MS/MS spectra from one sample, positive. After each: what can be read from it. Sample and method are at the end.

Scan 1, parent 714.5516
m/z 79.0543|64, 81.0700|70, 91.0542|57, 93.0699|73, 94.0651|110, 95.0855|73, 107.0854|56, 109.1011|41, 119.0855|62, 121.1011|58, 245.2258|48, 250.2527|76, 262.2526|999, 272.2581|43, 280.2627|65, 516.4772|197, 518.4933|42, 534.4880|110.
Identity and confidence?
Tentatively the lipid HexCer 34:2;O3 (C40H75NO9, [M+H]+). Estimated probability 0.62. Observed at 825 s.
Peak formulas, by exact mass: 534.4880 C34H64NO3+; 518.4933 C34H64NO2+; 516.4772 C34H62NO2+; 280.2627 C18H34NO+; 272.2581 C16H34NO2+; 262.2526 C18H32N+; 250.2527 C17H32N+; 245.2258 C18H29+; 121.1011 C9H13+; 119.0855 C9H11+; 109.1011 C8H13+; 107.0854 C8H11+; 95.0855 C7H11+; 94.0651 C6H8N+; 93.0699 C7H9+; 91.0542 C7H7+; 81.0700 C6H9+; 79.0543 C6H7+

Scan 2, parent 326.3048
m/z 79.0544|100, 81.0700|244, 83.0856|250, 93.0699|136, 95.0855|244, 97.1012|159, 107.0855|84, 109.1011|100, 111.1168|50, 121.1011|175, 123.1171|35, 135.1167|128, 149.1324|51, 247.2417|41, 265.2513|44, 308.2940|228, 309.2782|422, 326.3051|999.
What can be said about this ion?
Tentatively the lipid NAE 18:1 (C20H39NO2, [M+H]+). Estimated probability 0.53. Observed at 832 s.
Peak formulas, by exact mass: 326.3051 C20H40NO2+ (precursor); 309.2782 C20H37O2+ loss of NH3; 308.2940 C20H38NO+ loss of H2O; 247.2417 C18H31+ loss of C2H9NO2; 149.1324 C11H17+; 135.1167 C10H15+; 123.1171 C9H15+; 121.1011 C9H13+; 111.1168 C8H15+; 109.1011 C8H13+; 107.0855 C8H11+; 97.1012 C7H13+; 95.0855 C7H11+; 93.0699 C7H9+; 83.0856 C6H11+; 81.0700 C6H9+; 79.0544 C6H7+

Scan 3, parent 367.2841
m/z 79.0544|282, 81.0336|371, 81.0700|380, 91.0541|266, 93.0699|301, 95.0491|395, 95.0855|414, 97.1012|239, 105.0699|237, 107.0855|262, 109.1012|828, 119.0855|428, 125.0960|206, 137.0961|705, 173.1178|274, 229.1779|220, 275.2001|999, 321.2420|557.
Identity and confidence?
Likely formula C22H38O4 ([M+H]+, ion C22H39O4+). Estimated probability 0.74. Observed at 836 s.
Peak formulas, by exact mass: 321.2420 C20H33O3+ loss of C2H6O; 173.1178 C9H17O3+; 137.0961 C9H13O+; 125.0960 C8H13O+; 119.0855 C9H11+; 109.1012 C8H13+; 107.0855 C8H11+; 105.0699 C8H9+; 97.1012 C7H13+; 95.0855 C7H11+; 95.0491 C6H7O+; 93.0699 C7H9+; 91.0541 C7H7+; 81.0700 C6H9+; 81.0336 C5H5O+; 79.0544 C6H7+

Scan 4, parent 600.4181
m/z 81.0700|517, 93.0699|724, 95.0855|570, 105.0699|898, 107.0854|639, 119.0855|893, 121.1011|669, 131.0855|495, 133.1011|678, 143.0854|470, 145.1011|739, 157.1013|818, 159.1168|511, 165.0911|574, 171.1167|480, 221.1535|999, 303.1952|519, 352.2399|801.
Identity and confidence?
Fragments with one fitting formula: 171.1167 C13H15+, 159.1168 C12H15+, 157.1013 C12H13+, 145.1011 C11H13+, 143.0854 C11H11+, 133.1011 C10H13+, 131.0855 C10H11+, 121.1011 C9H13+, 119.0855 C9H11+, 107.0854 C8H11+, 105.0699 C8H9+, 95.0855 C7H11+, 93.0699 C7H9+, 81.0700 C6H9+. Formula candidates: C36H59NO4P+, score 0.11. Observed at 838 s.

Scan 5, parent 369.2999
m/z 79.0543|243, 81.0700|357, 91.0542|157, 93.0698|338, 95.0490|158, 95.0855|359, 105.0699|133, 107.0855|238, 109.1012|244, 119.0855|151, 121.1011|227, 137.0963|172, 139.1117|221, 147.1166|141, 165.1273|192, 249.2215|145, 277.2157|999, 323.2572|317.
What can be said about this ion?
Tentative composition C22H41O4+. This scan alone may not settle the call. Estimated probability 0.76. Observed at 851 s.
Peak formulas, by exact mass: 323.2572 C20H35O3+ loss of C2H6O; 249.2215 C17H29O+; 165.1273 C11H17O+; 147.1166 C11H15+; 139.1117 C9H15O+; 137.0963 C9H13O+; 121.1011 C9H13+; 119.0855 C9H11+; 109.1012 C8H13+; 107.0855 C8H11+; 105.0699 C8H9+; 95.0855 C7H11+; 95.0490 C6H7O+; 93.0698 C7H9+; 91.0542 C7H7+; 81.0700 C6H9+; 79.0543 C6H7+
Possible structures for C22H40O4 [M+H]+ (probability): diethyl (Z)-octadec-9-enedioate, CCOC(=O)CCCCCCCC=CCCCCCCCC(=O)OCC 25%; other 75%

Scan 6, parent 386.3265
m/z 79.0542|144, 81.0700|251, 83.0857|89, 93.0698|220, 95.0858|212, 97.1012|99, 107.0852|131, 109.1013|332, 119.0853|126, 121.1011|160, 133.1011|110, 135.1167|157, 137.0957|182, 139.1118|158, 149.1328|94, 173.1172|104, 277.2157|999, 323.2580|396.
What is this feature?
Formula candidates: C22H44NO4+, score 0.80. Assuming C22H44NO4+: fragment formulas: 323.2580 C20H35O3+, 173.1172 C9H17O3+, 149.1328 C11H17+, 139.1118 C9H15O+, 137.0957 C9H13O+, 135.1167 C10H15+, 133.1011 C10H13+, 121.1011 C9H13+, 119.0853 C9H11+, 109.1013 C8H13+, 107.0852 C8H11+, 97.1012 C7H13+, 95.0858 C7H11+, 93.0698 C7H9+, 83.0857 C6H11+, 81.0700 C6H9+, 79.0542 C6H7+. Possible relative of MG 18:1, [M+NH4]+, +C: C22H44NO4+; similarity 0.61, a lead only. Observed at 853 s.

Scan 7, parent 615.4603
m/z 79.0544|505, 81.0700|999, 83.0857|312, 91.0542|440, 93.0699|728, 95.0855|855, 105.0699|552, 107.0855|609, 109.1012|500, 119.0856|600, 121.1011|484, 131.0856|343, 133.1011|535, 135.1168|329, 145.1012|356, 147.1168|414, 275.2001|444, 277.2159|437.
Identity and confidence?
Formula candidates: C38H63O6+, score 0.67. Top candidate: [M+H]+ of C38H62O6. Assuming C38H63O6+: peaks explained: 277.2159 C18H29O2+, 275.2001 C18H27O2+, 147.1168 C11H15+, 145.1012 C11H13+, 135.1168 C10H15+, 133.1011 C10H13+, 131.0856 C10H11+, 121.1011 C9H13+, 119.0856 C9H11+, 109.1012 C8H13+, 107.0855 C8H11+, 105.0699 C8H9+, 95.0855 C7H11+, 93.0699 C7H9+, 91.0542 C7H7+, 83.0857 C6H11+, 81.0700 C6H9+, 79.0544 C6H7+. Observed at 854 s.

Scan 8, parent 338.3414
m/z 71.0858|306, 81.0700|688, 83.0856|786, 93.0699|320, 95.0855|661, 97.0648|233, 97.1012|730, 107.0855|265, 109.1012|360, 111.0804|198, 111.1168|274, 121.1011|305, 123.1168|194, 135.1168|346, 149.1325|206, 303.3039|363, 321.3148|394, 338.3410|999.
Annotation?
Likely formula C22H43NO ([M+H]+, ion C22H44NO+). Class: Fatty Acyls. Estimated probability 0.97. Observed at 855 s.
Peak formulas, by exact mass: 338.3410 C22H44NO+ (precursor); 321.3148 C22H41O+ loss of NH3; 303.3039 C22H39+ loss of H2O + NH3; 149.1325 C11H17+; 135.1168 C10H15+; 123.1168 C9H15+; 121.1011 C9H13+; 111.1168 C8H15+; 111.0804 C7H11O+; 109.1012 C8H13+; 107.0855 C8H11+; 97.1012 C7H13+; 97.0648 C6H9O+; 95.0855 C7H11+; 93.0699 C7H9+; 83.0856 C6H11+; 81.0700 C6H9+; 71.0858 C5H11+

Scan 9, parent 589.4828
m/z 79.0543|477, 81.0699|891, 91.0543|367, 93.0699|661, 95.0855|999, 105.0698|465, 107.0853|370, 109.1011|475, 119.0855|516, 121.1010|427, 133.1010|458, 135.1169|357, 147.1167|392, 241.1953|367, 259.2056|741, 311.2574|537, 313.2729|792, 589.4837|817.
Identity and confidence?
Tentative composition C37H65O5+. This scan alone may not settle the call. Estimated probability 0.77. Observed at 867 s.
Peak formulas, by exact mass: 589.4837 C37H65O5+ (precursor); 313.2729 C19H37O3+; 311.2574 C19H35O3+; 259.2056 C18H27O+; 241.1953 C18H25+; 147.1167 C11H15+; 135.1169 C10H15+; 133.1010 C10H13+; 121.1010 C9H13+; 119.0855 C9H11+; 109.1011 C8H13+; 107.0853 C8H11+; 105.0698 C8H9+; 95.0855 C7H11+; 93.0699 C7H9+; 91.0543 C7H7+; 81.0699 C6H9+; 79.0543 C6H7+

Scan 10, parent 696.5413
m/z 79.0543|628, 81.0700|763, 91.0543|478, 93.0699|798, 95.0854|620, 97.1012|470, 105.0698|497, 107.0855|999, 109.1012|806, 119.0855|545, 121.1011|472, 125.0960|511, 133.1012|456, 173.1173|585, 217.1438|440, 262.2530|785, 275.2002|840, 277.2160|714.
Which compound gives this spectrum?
Tentatively the lipid HexCer 34:2;O3 (C40H75NO9, [M+H-H2O]+). This scan alone may not settle the call. Estimated probability 0.69. Observed at 869 s.
Peak formulas, by exact mass: 277.2160 C18H29O2+; 275.2002 C18H27O2+; 262.2530 C18H32N+; 217.1438 C11H21O4+; 173.1173 C9H17O3+; 133.1012 C10H13+; 125.0960 C8H13O+; 121.1011 C9H13+; 119.0855 C9H11+; 109.1012 C8H13+; 107.0855 C8H11+; 105.0698 C8H9+; 97.1012 C7H13+; 95.0854 C7H11+; 93.0699 C7H9+; 91.0543 C7H7+; 81.0700 C6H9+; 79.0543 C6H7+

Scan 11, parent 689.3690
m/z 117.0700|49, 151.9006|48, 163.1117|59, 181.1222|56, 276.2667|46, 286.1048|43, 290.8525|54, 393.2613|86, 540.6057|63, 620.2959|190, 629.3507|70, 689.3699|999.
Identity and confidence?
Fragments with one fitting formula: 163.1117 C11H15O+, 117.0700 C9H9+. Observed at 886 s.

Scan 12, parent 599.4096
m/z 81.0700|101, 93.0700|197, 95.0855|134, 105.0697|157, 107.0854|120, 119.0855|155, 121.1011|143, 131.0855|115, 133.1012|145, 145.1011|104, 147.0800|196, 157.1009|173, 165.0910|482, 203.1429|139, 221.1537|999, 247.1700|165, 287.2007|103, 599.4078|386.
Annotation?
Tentative composition C40H55O4+. Estimated probability 0.81. Observed at 889 s.
Peak formulas, by exact mass: 599.4078 C40H55O4+ (precursor); 287.2007 C19H27O2+; 247.1700 C16H23O2+; 221.1537 C14H21O2+; 203.1429 C14H19O+; 165.0910 C10H13O2+; 157.1009 C12H13+; 147.0800 C10H11O+; 145.1011 C11H13+; 133.1012 C10H13+; 131.0855 C10H11+; 121.1011 C9H13+; 119.0855 C9H11+; 107.0854 C8H11+; 105.0697 C8H9+; 95.0855 C7H11+; 93.0700 C7H9+; 81.0700 C6H9+

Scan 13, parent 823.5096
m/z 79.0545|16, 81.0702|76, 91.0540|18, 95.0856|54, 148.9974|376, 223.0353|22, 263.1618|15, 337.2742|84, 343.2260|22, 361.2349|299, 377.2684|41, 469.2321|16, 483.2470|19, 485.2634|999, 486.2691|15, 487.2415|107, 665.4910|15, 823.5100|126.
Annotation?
Fragments with one fitting formula: 95.0856 C7H11+, 81.0702 C6H9+. Observed at 893 s.

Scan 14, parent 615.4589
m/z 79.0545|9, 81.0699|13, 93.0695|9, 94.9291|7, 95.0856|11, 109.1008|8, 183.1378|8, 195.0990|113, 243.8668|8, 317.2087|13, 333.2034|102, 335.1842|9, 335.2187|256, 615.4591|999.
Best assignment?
Tentative composition C36H64NaO6+. Estimated probability 0.74. Observed at 916 s.
Peak formulas, by exact mass: 615.4591 C36H64NaO6+ (precursor); 335.2187 C18H32NaO4+; 333.2034 C18H30NaO4+; 317.2087 C18H30NaO3+; 195.0990 C9H16NaO3+; 95.0856 C7H11+; 81.0699 C6H9+

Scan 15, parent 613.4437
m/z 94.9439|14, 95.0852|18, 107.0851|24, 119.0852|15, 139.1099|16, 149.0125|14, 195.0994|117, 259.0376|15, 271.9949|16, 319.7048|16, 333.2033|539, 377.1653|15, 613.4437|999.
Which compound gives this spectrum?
Tentative composition C36H62NaO6+. Estimated probability 0.54. Observed at 919 s.
Peak formulas, by exact mass: 613.4437 C36H62NaO6+ (precursor); 333.2033 C18H30NaO4+; 195.0994 C9H16NaO3+; 107.0851 C8H11+

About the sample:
Organism or sample type: Solanum lycopersicum
Acquired on: Q Exactive
Method: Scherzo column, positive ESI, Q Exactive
Time: 48h
Material: Seedling
Extract: methanol-water (1:1)
Study: Tomato Endophyte Positive Mode
MassIVE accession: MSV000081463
